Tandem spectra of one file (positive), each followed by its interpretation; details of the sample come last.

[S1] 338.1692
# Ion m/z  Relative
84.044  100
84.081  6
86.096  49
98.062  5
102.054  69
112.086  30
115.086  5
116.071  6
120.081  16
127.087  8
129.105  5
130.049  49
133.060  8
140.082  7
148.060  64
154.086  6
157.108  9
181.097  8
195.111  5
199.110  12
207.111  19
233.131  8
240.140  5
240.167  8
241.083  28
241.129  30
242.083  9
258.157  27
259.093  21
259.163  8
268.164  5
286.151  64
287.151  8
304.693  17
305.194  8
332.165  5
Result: Low-mass fragments fit 157.108 C6H13N4O+, 154.086 C8H12NO2+, 130.049 C5H8NO3+, 127.087 C6H11N2O+, 120.081 C8H10N+, 116.071 C5H10NO2+, 112.086 C5H10N3+, 86.096 C5H12N+, 84.081 C5H10N+, 84.044 C4H6NO+. No confident formula. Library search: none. Eluted at 0.6 min.

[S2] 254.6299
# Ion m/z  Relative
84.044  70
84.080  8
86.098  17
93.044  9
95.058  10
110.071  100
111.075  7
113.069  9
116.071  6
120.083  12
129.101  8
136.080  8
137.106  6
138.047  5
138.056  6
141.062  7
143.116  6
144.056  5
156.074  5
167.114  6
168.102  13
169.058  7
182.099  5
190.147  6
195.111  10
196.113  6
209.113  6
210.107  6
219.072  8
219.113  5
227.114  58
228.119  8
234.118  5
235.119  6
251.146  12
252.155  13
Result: No confident formula. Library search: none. Eluted at 0.7 min.

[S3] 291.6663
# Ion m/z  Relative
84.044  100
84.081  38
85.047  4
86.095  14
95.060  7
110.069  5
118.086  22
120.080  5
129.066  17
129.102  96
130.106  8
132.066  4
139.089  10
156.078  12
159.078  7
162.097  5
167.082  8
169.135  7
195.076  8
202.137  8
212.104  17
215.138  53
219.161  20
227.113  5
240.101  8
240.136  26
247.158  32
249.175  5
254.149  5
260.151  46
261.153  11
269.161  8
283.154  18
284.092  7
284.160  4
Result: Low-mass fragments fit 84.081 C5H10N+, 84.044 C4H6NO+. No confident formula. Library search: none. Eluted at 0.8 min.

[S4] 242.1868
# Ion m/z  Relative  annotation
84.081  19  C5H10N+ loss of C7H14N2O2
85.039  9  C3H5N2O+ loss of C9H19NO
86.060  4  C4H8NO+ loss of C8H16N2O
86.096  10  C5H12N+ loss of C7H12N2O2
110.071  3  C5H8N3+ loss of C7H16O2
112.075  4  C6H10NO+ loss of C6H14N2O
113.107  18  C6H13N2+ loss of C6H11NO2
129.101  9  C6H13N2O+ loss of C6H11NO
141.102  26  C7H13N2O+ loss of C5H11NO
146.066  6
152.144  5  C10H18N+ loss of C2H6N2O2
169.097  4  C8H13N2O2+ loss of C4H11N
170.104  4
193.131  3
197.137  3
197.165  9  C11H21N2O+ loss of CH3NO
225.161  62
226.166  11
242.187  100  precursor
Result: Likely formula C12H23N3O2 ([M+H]+, ion C12H24N3O2+). Eluted at 0.8 min.
Structure candidates for C12H23N3O2 [M+H]+, most likely first: 3-(4-aminobutyl)-6-(2-methylpropyl)piperazine-2,5-dione, CC(C)CC1NC(=O)C(CCCCN)NC1=O, p=0.40; 3-(4-aminobutyl)-6-[(2S)-butan-2-yl]piperazine-2,5-dione, CCC(C)C1NC(=O)C(CCCCN)NC1=O (in silico), p=0.10; something else, p=0.50

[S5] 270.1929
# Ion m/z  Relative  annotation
84.081  3  C5H10N+ loss of C7H14N4O2
86.096  6  C5H12N+ loss of C7H12N4O2
98.059  14  C5H8NO+ loss of C7H16N4O
110.071  5  C5H8N3+ loss of C7H16N2O2
113.106  2  C6H13N2+ loss of C6H11N3O2
115.085  2
120.080  4  C8H10N+ loss of C4H14N4O2
129.102  3  C6H13N2O+ loss of C6H11N3O
130.049  2
136.078  3
138.127  4  C9H16N+ loss of C3H8N4O2
141.103  10  C7H13N2O+ loss of C5H11N3O
166.122  7  C10H16NO+ loss of C2H8N4O
182.164  2  C10H20N3+ loss of C2H4N2O2
183.151  21
184.152  3
211.144  43  C11H19N2O2+ loss of CH5N3
212.146  7
253.165  5
270.192  100  precursor
Result: [M+H]+ of C12H23N5O2; a weak lead is cyclo(L-Leu-Arg), CC(C)CC1NC(=O)C(CCCNC(=N)N)NC1=O or something close to it. Class: Carboxylic acids and derivatives. Eluted at 0.8 min.
Structure candidates for C12H23N5O2 [M+H]+, most likely first: cyclo(L-Leu-Arg), CC(C)CC1NC(=O)C(CCCNC(=N)N)NC1=O, p=0.44; CCC(C)C1NC(=O)C(CCCNC(=N)N)NC1=O (in silico), p=0.07; something else, p=0.49

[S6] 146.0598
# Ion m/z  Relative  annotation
91.055  11  C7H7+ loss of C2HNO
99.044  4
117.057  5
118.064  77  C8H8N+ loss of CO
119.069  5
122.019  4
129.054  4
146.059  100  precursor
Result: The ion is C9H8NO+. A better scan would help confirm this. Eluted at 0.9 min.

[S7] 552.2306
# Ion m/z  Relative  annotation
119.049  4  C8H7O+
136.076  52  C8H10NO+
137.076  6
146.061  8
159.077  5  C6H11N2O3+
187.073  5
188.069  14  C9H8N4O+•
203.102  100  C8H15N2O4+
204.106  9
205.099  10
350.138  6  C21H20NO4+
366.166  11  C17H24N3O6+ loss of C7H10N2O4
Result: [M+H]+ of C24H33N5O10; a weak lead is CC(NC(=O)C(N)CC(=O)O)C(=O)NC(Cc1ccc(O)cc1)C(=O)N1CCCC1C(=O)NC(CO)C(=O)O or something close to it. Class: Polypeptides. Eluted at 0.9 min.
Structure candidates for C24H33N5O10 [M+H]+, most likely first: CC(NC(=O)C(N)CC(=O)O)C(=O)NC(Cc1ccc(O)cc1)C(=O)N1CCCC1C(=O)NC(CO)C(=O)O, p=0.53; something else, p=0.47

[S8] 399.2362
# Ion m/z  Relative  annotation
84.043  2
84.081  1  C5H10N+
86.096  12  C5H12N+
87.098  1
110.072  1
112.086  2  C5H10N3+
113.068  1
114.101  1
115.084  1
116.071  5  C5H10NO2+
129.102  1  C6H13N2O+
130.096  1
141.066  1  C6H9N2O2+
143.119  1
147.119  1
156.114  2  C7H14N3O+
158.093  6  C6H12N3O2+
173.092  2  C7H13N2O3+
173.136  1
175.117  7
176.125  1
183.115  1
197.130  9
198.127  1  C14H16N+
201.124  2  C9H17N2O3+ loss of C8H14N4O2
225.119  1  C6H17N4O5+ loss of C11H14N2
226.120  1
229.121  2
229.159  1
244.130  1  C10H18N3O4+ loss of C7H13N3O
289.103  1
357.205  1
381.202  1
382.219  2
383.203  1  C16H27N6O5+ loss of CH4
399.237  100  precursor
Result: Likely Pyroglutamylisoleucylarginine, CCC(C)C(NC(=O)C1CCC(=O)N1)C(=O)NC(CCCN=C(N)N)C(=O)O or a close isomer (C17H30N6O5, [M+H]+). Class: Polypeptides. Eluted at 1.0 min.
Structure candidates for C17H30N6O5 [M+H]+, most likely first: CC(C)CC(NC(=O)C1CCC(=O)N1)C(=O)NC(CCCN=C(N)N)C(=O)O, p=0.13; Pyroglutamylisoleucylarginine, CCC(C)C(NC(=O)C1CCC(=O)N1)C(=O)NC(CCCN=C(N)N)C(=O)O, p=0.08; something else, p=0.79

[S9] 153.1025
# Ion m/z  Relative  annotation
96.070  2
107.060  3  C6H7N2+ loss of C2H6O
120.070  2
121.074  2
122.084  5  C7H10N2+•
123.091  41  C7H11N2+ loss of CH2O
124.094  5
135.092  35  C8H11N2+ loss of H2O
136.094  3
153.102  100  precursor
Result: Likely formula C8H12N2O ([M+H]+, ion C8H13N2O+). Class: Diazines. A better scan would help confirm this. Eluted at 1.1 min.
Structure candidates for C8H12N2O [M+H]+, most likely first: 2-(3,6-dimethylpyrazin-2-yl)ethanol, Cc1cnc(C)c(CCO)n1, p=0.13; CCc1cncc(CCO)n1 (in silico), p=0.03; Cc1cnc(CCO)c(C)n1 (in silico), p=0.03; CCc1cnc(CCO)cn1 (in silico), p=0.03; something else, p=0.78

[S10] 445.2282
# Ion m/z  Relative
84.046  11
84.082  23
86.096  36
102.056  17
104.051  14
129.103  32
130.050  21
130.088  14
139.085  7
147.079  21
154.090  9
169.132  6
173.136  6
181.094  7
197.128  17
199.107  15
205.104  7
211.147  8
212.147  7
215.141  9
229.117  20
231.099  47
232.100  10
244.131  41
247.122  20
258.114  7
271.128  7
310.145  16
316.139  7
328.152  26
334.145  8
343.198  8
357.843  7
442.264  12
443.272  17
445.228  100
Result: Low-mass fragments fit 130.050 C5H8NO3+, 86.096 C5H12N+. No confident formula. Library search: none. Eluted at 1.3 min.

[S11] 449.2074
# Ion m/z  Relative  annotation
84.044  7  C4H6NO+
84.079  5
86.094  8
102.052  6
104.036  5
104.053  28  C4H10NS+
116.071  20  C5H10NO2+
130.050  7  C5H8NO3+
130.086  8  C6H12NO2+
141.066  8  C6H9N2O2+
157.098  7  C7H13N2O2+
157.132  5
166.053  5  C5H12NO3S+
182.082  5  C9H12NO3+
185.095  8
199.106  8
203.105  12  C11H13N3O+•
219.134  9  C9H19N2O4+
229.115  7  C5H17N4O6+
247.111  20  C10H19N2O3S+
247.137  6  C12H23O3S+
263.106  100  C10H19N2O4S+ loss of C8H14N2O3
264.106  14
265.104  10
271.116  6
316.131  12
447.228  7
Result: Best ion formula, uncertain: C18H33N4O7S+. A better scan would help confirm this. Eluted at 1.3 min.
Structure candidates for C18H32N4O7S [M+H]+, most likely first: CSCCC(NC(=O)C(NC(=O)C(N)C(C)O)C(C)O)C(=O)N1CCCC1C(=O)O, p=0.24; something else, p=0.76

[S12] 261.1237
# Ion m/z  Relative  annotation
86.098  7
107.049  48  C7H7O+ loss of C7H10N2O2
108.051  3
110.070  3
113.070  5
119.051  2
136.075  46  C8H10NO+ loss of C6H7NO2
137.077  4
147.041  6
153.066  2  C7H9N2O2+ loss of C7H8O
154.073  17  C7H10N2O2+•
155.080  16
157.131  3
171.116  3  C13H15+ loss of CH2N2O3
185.134  3
188.109  5
213.089  3
228.091  2
233.128  6  C13H17N2O2+ loss of CO
234.136  3
235.119  2
244.165  8
261.125  100  precursor
Result: Likely cyclo(tyrosyl-prolyl), O=C1NC(Cc2ccc(O)cc2)C(=O)N2CCCC12 or a close isomer (C14H16N2O3, [M+H]+). Class: Carboxylic acids and derivatives. A better scan would help confirm this. Eluted at 1.4 min.
Structure candidates for C14H16N2O3 [M+H]+, most likely first: cyclo(tyrosyl-prolyl), O=C1NC(Cc2ccc(O)cc2)C(=O)N2CCCC12, p=0.85; something else, p=0.15

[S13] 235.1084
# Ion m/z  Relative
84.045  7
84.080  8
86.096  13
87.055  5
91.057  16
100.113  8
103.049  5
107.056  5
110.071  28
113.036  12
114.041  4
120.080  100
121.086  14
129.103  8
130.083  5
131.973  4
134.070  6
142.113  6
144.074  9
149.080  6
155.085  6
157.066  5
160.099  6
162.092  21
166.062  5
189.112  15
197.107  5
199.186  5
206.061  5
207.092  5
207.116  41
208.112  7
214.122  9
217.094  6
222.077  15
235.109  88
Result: The ion is C12H15N2O3+. A better scan would help confirm this. Eluted at 1.4 min.

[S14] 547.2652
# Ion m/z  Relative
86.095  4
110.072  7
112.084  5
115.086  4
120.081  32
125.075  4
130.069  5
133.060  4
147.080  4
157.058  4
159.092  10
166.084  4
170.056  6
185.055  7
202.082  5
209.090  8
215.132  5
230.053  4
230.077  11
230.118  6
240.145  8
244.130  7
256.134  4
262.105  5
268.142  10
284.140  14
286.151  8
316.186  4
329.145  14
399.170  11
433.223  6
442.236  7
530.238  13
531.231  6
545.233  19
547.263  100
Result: Losses from the precursor: NH3 to 530.238. Low-mass fragments fit 159.092 C10H11N2+, 120.081 C8H10N+, 115.086 C5H11N2O+. No confident formula. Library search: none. Eluted at 1.5 min.

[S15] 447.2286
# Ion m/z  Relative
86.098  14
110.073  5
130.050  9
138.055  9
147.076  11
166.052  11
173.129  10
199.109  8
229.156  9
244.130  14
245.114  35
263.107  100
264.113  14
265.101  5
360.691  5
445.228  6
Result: Best ion formula, uncertain: C19H35N4O6S+. Eluted at 1.5 min.

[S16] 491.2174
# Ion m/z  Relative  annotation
101.023  4  C4H5O3+
110.072  7  C5H8N3+
116.070  9  C5H10NO2+
129.103  7  C6H13N2O+
171.077  11  C7H11N2O3+
182.045  26  C8H8NO4+
229.155  100  C11H21N2O3+
230.158  10
246.042  6  C9H12NO5S+
263.070  24
360.688  49
361.189  18  C15H29N4O4S+ loss of C5H6O4
361.691  5
427.218  7  C19H31N4O7+ loss of CH4OS
491.212  4  precursor
Result: Likely formula C20H34N4O8S ([M+H]+, ion C20H35N4O8S+). Eluted at 1.5 min.

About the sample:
Mass spectrometer: maXis 4G
Run type: blank
Method: direct injection, maXis 4G
Title: AMG Bloom Attack untreated supernatant
Accession: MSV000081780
